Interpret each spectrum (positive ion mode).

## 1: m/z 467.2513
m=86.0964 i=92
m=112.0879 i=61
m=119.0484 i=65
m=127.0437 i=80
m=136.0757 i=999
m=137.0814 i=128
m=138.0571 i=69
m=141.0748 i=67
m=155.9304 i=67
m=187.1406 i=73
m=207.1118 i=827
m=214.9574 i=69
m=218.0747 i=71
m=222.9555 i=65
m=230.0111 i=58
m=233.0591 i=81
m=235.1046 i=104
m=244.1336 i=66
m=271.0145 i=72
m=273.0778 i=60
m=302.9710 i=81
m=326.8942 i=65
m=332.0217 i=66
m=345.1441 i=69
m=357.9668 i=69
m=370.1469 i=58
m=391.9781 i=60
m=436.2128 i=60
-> Tentative composition C22H35N4O7+. A better scan would help confirm this. Observed at 140 s.
Chance of each structure for C22H34N4O7 [M+H]+: CCC(C)C(NC(=O)C(C)NC(=O)C(N)Cc1ccc(O)cc1)C(=O)NC(C(=O)O)C(C)O 0.11; not listed 0.89
Peaks: 244.1336 C15H18NO2+; 235.1046 C7H15N4O5+; 233.0591 C16H9O2+; 136.0757 C8H10NO+; 119.0484 C8H7O+; 86.0964 C5H12N+

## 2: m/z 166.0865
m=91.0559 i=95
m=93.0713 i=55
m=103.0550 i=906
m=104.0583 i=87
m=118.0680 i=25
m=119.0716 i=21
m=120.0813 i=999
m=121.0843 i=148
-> [M+H]+ of C9H11NO2, probably Phenylalanine, NC(Cc1ccccc1)C(=O)O. Class: Carboxylic acids and derivatives. A better scan would help confirm this. Observed at 28 s.
Chance of each structure for C9H11NO2 [M+H]+: Phenylalanine, NC(Cc1ccccc1)C(=O)O 0.86; not listed 0.14
Peaks: 120.0813 C8H10N+ phenylalanine immonium; 103.0550 C8H7+ (loss of CH5NO2)

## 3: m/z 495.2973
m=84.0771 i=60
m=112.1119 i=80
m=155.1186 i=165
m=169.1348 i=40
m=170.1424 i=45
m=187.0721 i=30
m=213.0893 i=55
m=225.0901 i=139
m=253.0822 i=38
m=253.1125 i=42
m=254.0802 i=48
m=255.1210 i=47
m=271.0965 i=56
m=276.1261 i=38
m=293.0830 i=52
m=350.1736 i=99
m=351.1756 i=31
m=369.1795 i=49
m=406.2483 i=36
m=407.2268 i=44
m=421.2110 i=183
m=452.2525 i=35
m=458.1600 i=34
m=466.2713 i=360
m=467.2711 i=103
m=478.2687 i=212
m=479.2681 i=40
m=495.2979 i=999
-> C28H39N4O4+; most likely C28H38N4O4 as [M+H]+. No structure assigned. A better scan would help confirm this. Observed at 165 s.
Peaks: 495.2979 precursor; 478.2687 C28H36N3O4+ (loss of NH3); 466.2713 C27H36N3O4+ (loss of CH3N); 421.2110 C25H29N2O4+ (loss of C3H10N2); 406.2483 C25H32N3O2+ (loss of C3H7NO2); 369.1795 C21H25N2O4+; 350.1736 C20H22N4O2+•; 276.1261 C18H16N2O+•; 271.0965 C16H15O4+; 255.1210 C11H17N3O4+•; 254.0802 C13H10N4O2+•; 225.0901 C13H11N3O+•; 213.0893 C12H11N3O+•; 187.0721 C7H11N2O4+; 155.1186 C8H15N2O+; 112.1119 C7H14N+

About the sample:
Source: Mus musculus
Instrument: impact
Extract: methanol-water (1:1)
Material: caecum tissue
Health: healthy
Method: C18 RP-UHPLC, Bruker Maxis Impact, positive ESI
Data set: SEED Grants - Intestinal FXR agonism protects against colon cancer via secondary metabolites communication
Tags: SEED Grants, Mouse, GNPS, Metabolomics
